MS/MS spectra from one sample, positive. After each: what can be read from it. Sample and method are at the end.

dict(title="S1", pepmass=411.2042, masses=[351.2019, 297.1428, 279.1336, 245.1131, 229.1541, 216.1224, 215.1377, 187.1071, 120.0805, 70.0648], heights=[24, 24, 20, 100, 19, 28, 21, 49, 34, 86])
By mass alone: 120.0805 C8H10N+, 70.0648 C4H8N+. Commonly read as 120.0805 (phenylalanine immonium), 70.0648 (proline immonium), though other structures fit. No confident formula. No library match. Elutes at 1.7 min.

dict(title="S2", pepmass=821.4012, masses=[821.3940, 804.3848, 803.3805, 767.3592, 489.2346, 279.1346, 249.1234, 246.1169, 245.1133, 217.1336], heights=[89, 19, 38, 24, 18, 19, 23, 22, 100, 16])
Neutral losses: H2O to 803.3805, 3 H2O to 767.3592. No confident formula. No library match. Elutes at 1.7 min.

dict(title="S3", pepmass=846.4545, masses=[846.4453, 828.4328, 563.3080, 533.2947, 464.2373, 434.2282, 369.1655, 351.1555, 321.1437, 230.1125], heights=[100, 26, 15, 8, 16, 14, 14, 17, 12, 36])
Neutral losses: H2O to 828.4328. No confident formula. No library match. Elutes at 1.7 min.

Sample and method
Mass spectrometer: Xevo G2 Q-Tof
Sample: run type: medium control
Project: Stachybotrys at
